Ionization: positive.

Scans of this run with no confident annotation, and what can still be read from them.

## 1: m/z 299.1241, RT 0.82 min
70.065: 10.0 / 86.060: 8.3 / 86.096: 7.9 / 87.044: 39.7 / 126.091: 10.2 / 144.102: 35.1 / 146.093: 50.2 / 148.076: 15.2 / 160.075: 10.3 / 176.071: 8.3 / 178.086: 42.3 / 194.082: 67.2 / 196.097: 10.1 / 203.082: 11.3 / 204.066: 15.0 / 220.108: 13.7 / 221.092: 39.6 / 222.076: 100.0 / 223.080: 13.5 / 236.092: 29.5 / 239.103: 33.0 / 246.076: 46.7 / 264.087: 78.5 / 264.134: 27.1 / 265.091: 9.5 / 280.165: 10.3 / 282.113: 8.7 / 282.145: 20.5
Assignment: Mass differences fit H2O + NH3 to 264.087, C2H4O2 to 239.103. Best ion formula, uncertain: C13H19N2O6+. Estimated probability 0.77.

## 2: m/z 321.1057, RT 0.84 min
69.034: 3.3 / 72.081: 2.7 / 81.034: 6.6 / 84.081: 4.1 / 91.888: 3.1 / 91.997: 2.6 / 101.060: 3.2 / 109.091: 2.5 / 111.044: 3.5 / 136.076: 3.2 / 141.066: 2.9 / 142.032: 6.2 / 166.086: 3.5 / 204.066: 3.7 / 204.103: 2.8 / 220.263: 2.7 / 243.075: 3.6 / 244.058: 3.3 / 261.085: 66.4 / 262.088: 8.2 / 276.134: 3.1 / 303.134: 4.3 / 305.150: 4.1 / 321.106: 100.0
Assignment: Mass differences fit C2H4O2 to 261.085. Best ion formula, uncertain: C13H18N2NaO6+. This ion alone may not settle the call. Estimated probability 0.59.

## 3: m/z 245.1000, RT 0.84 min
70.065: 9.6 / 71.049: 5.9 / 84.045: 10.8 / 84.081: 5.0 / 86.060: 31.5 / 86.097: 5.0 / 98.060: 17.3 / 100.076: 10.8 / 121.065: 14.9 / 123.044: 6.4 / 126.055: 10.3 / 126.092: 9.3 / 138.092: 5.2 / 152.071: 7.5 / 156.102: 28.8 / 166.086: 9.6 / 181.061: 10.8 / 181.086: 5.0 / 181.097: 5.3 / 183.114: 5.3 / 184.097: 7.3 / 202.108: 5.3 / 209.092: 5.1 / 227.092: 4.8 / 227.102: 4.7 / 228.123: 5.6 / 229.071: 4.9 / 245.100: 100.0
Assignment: Best ion formula, uncertain: C14H14NO3+. The selected precursor is its M+1 isotope peak.

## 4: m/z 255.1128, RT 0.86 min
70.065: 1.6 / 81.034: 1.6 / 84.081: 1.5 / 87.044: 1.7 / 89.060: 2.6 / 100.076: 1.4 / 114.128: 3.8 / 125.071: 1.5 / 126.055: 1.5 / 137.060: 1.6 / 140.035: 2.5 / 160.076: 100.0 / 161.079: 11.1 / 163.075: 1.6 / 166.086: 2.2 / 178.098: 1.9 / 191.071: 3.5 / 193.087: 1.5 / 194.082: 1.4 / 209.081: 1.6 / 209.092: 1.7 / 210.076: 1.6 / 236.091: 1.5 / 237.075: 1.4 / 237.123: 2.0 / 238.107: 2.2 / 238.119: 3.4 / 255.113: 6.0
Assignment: Tentative formulas, best first: C15H15N2O2+, score 0.57. Top candidate: [M+H]+ of C15H14N2O2.

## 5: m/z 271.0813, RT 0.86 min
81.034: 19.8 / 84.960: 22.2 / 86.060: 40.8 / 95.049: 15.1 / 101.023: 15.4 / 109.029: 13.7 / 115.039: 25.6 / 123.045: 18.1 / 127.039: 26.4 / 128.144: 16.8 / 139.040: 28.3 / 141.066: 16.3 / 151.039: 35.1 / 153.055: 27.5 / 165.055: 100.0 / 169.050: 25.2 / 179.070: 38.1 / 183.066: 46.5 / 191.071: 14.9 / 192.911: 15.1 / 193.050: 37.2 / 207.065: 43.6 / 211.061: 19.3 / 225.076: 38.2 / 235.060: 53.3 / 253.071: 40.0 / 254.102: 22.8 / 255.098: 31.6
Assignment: Mass differences fit H2O to 253.071, 2 H2O to 235.060, CH2O2 to 225.076, CH2O2 + H2O to 207.065. Fragments with one fitting formula: 169.050 C8H9O4+, 153.055 C8H9O3+, 139.040 C7H7O3+, 127.039 C6H7O3+, 123.045 C7H7O2+, 115.039 C5H7O3+, 86.060 C4H8NO+, 81.034 C5H5O+.

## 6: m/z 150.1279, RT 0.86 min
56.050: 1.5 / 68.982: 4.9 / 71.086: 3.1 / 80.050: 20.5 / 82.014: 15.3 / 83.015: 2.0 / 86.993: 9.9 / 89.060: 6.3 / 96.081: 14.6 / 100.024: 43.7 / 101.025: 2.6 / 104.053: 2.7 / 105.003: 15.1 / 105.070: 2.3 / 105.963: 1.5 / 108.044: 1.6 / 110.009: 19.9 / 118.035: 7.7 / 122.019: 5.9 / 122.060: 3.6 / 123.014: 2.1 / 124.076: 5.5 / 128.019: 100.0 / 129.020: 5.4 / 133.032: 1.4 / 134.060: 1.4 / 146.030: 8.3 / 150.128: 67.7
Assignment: Best ion formula, uncertain: C10H16N+. This ion alone may not settle the call. Much of the strong signal is not assigned to this ion.

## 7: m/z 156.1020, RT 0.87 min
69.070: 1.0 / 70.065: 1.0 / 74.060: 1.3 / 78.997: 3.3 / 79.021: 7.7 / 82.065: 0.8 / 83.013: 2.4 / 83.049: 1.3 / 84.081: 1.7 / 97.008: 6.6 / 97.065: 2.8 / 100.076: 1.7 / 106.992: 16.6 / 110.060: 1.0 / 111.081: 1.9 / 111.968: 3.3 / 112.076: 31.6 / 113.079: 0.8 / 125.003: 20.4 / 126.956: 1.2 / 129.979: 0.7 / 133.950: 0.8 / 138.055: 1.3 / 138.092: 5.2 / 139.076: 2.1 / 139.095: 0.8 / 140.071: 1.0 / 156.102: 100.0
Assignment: Mass differences fit H2O to 138.092. The ion is C8H14NO2+.

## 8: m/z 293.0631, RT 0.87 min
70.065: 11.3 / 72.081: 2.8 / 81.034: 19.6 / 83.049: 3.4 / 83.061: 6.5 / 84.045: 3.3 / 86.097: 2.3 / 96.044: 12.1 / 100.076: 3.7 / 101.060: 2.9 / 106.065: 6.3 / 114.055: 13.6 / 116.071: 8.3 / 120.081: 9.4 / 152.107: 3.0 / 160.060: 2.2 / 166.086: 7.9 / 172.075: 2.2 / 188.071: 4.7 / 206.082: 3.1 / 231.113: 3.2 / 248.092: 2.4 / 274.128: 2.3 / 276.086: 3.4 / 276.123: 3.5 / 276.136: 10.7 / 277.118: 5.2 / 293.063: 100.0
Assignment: Fragments with one fitting formula: 116.071 C5H10NO2+, 114.055 C5H8NO2+, 106.065 C7H8N+, 100.076 C5H10NO+, 96.044 C5H6NO+, 83.061 C4H7N2+, 81.034 C5H5O+, 70.065 C4H8N+. Commonly read as 70.065 (proline immonium), though other structures fit.

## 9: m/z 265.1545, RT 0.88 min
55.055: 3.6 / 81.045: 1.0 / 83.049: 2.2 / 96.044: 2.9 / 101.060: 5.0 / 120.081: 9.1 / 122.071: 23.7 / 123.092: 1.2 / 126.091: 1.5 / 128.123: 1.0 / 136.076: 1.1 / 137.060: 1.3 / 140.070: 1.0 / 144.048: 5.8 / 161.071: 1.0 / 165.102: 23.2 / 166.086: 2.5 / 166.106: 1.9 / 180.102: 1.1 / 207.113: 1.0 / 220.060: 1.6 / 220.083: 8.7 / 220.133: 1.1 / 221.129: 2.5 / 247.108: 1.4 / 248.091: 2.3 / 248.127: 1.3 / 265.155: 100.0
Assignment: Best ion formula, uncertain: C14H21N2O3+. Estimated probability 0.86.

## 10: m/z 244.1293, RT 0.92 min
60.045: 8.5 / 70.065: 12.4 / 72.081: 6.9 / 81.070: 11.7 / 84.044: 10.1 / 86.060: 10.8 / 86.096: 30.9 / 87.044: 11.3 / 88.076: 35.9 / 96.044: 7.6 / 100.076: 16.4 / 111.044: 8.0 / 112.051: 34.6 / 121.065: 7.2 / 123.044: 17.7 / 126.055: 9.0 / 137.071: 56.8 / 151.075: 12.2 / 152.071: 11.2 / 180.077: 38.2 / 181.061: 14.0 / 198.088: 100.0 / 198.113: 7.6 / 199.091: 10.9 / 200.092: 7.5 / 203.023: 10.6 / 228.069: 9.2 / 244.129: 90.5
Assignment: Mass differences fit C2H6O to 198.088. Best ion formula, uncertain: C10H18N3O4+. Estimated probability 0.63.

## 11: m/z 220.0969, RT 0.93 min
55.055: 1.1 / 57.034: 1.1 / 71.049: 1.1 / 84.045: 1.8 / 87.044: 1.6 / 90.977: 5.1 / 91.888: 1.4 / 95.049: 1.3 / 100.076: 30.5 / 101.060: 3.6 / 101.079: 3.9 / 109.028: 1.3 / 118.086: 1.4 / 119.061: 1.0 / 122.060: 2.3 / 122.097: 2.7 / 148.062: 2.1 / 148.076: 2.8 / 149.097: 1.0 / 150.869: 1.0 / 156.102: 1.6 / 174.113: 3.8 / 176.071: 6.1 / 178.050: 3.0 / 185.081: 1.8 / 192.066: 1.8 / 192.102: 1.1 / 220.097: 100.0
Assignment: Fragments: 178.050 C9H8NO3+, 176.071 C10H10NO2+, 148.076 C9H10NO+, 122.097 C8H12N+, 101.060 C5H9O2+, 100.076 C5H10NO+. Best ion formula, uncertain: C12H14NO3+. Estimated probability 0.78.

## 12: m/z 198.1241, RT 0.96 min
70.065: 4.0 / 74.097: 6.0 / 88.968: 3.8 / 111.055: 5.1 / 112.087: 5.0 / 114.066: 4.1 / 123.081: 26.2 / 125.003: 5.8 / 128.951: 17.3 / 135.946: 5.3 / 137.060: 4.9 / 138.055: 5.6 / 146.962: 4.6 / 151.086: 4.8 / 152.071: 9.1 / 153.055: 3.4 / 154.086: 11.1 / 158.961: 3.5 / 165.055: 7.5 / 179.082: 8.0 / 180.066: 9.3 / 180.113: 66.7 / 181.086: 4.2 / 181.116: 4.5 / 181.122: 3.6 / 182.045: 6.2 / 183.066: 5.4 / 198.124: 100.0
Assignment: Mass differences fit H2O to 180.113. Tentative formulas, best first: C9H16N3O2+, score 0.74. Top candidate: [M+H]+ of C9H15N3O2. Under C9H16N3O2+: fragments: 180.113 C9H14N3O+, 123.081 C8H11O+.

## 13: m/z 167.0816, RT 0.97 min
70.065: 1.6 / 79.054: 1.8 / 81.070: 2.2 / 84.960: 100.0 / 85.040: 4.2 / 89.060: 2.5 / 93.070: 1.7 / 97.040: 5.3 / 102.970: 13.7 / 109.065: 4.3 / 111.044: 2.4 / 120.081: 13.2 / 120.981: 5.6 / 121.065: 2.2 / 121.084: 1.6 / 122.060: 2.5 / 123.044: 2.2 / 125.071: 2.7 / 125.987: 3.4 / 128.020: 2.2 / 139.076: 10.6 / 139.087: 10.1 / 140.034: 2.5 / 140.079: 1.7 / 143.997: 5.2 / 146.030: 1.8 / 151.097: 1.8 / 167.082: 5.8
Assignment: Mass differences fit CO to 139.087. Best ion formula, uncertain: C8H11N2O2+. This ion alone may not settle the call. Much of the strong signal is not assigned to this ion.

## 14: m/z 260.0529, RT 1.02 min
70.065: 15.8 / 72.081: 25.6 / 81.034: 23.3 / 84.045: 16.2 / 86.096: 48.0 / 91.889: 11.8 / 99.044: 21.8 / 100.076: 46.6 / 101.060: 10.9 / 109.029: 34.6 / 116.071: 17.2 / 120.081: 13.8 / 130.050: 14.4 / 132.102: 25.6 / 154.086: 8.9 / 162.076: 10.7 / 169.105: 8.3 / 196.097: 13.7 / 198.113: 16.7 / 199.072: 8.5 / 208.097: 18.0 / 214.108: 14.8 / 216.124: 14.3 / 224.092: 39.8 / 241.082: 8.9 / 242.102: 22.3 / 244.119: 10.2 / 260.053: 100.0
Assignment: The ion is C11H11NNaO5+. This ion alone may not settle the call.

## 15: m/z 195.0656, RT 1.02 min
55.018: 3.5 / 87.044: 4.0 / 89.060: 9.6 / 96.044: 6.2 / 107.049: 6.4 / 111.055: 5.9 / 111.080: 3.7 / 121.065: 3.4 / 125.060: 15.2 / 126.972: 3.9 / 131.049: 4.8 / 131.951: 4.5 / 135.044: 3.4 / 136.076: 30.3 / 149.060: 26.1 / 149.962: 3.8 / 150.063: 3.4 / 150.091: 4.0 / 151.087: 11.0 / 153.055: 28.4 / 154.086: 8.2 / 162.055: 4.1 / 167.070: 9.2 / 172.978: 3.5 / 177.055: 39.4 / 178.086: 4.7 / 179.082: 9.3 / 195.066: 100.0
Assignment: Mass differences fit H2O to 177.055, CO to 167.070, C2H2O to 153.055, CH2O2 to 149.060. Main product ions: 177.055 C10H9O3+, 153.055 C8H9O3+, 149.060 C9H9O2+, 125.060 C7H9O2+. C10H11O4+; most likely C10H10O4 as [M+H]+. No structure assigned. Estimated probability 0.81.

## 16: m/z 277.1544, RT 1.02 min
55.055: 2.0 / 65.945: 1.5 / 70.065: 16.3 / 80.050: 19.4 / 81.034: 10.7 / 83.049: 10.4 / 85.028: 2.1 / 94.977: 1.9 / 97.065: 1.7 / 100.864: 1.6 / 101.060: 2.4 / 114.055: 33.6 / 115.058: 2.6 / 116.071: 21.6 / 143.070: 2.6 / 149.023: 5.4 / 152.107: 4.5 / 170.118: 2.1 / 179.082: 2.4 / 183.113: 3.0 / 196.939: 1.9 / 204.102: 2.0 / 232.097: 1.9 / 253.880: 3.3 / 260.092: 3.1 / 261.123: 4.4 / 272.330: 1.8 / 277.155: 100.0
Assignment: Fragments: 116.071 C5H10NO2+, 114.055 C5H8NO2+, 83.049 C5H7O+, 81.034 C5H5O+, 80.050 C5H6N+, 70.065 C4H8N+. [M]+ of C15H21N2O3; best candidate, uncertain: O=C(O)C1CCCN1C(=O)CCCC[n+]1ccccc1. Likely class: Carboxylic acids and derivatives. Estimated probability 0.67.
Possible structures for C15H21N2O3 [M]+ (probability): O=C(O)C1CCCN1C(=O)CCCC[n+]1ccccc1 0.67; something else 0.33

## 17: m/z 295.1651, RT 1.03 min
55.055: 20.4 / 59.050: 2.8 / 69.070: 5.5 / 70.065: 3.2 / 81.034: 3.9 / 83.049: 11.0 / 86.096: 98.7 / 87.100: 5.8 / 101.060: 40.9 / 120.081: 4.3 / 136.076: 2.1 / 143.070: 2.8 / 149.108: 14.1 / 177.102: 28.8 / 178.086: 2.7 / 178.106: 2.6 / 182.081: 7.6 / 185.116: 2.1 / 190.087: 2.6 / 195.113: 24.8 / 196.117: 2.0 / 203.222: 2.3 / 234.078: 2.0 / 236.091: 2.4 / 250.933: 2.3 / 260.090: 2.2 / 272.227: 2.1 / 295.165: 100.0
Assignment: Mass differences fit C6H10O4 to 149.108. Tentatively Ile-Tyr, CCC(C)C(N)C(=O)NC(Cc1ccc(O)cc1)C(=O)O or a related isomer (C15H22N2O4, [M+H]+). This scan alone may not settle the call. Estimated probability 0.67.
Possible structures for C15H22N2O4 [M+H]+ (probability): H-Leu-Tyr-OH, CC(C)CC(N)C(=O)NC(Cc1ccc(O)cc1)C(=O)O 0.14; Ile-Tyr, CCC(C)C(N)C(=O)NC(Cc1ccc(O)cc1)C(=O)O 0.08; something else 0.78

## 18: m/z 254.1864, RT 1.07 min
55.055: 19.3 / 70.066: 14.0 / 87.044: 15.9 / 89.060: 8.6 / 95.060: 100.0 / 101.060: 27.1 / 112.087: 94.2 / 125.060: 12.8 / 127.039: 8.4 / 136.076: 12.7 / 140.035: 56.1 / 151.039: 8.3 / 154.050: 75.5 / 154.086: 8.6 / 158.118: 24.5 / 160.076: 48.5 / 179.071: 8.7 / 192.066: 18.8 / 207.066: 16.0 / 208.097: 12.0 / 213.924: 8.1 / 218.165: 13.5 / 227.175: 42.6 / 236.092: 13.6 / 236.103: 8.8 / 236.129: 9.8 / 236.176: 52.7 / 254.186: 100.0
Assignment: Mass differences fit H2O to 236.176, HCN to 227.175, 2 H2O to 218.165. C13H24N3O2+; most likely C13H23N3O2 as [M+H]+. No structure assigned. Estimated probability 0.88.

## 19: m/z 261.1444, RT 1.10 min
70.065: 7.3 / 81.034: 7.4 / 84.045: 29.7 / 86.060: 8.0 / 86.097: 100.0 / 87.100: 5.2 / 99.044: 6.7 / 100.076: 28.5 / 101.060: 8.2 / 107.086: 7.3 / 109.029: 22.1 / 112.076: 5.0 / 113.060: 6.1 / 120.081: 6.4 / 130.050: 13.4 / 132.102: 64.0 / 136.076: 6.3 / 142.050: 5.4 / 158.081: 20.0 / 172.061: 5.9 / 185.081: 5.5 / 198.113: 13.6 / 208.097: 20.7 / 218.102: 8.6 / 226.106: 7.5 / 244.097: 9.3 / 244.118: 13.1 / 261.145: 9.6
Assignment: Mass differences fit NH3 to 244.118, C5H7NO3 to 132.102. Tentatively gamma-Glutamylleucine, CC(C)CC(NC(=O)CCC(N)C(=O)O)C(=O)O or a related isomer (C11H20N2O5, [M+H]+). Estimated probability 0.55.
Possible structures for C11H20N2O5 [M+H]+ (probability): gamma-Glutamylleucine, CC(C)CC(NC(=O)CCC(N)C(=O)O)C(=O)O 0.22; gamma-Glu-Ile, CCC(C)C(NC(=O)CCC(N)C(=O)O)C(=O)O 0.20; something else 0.58
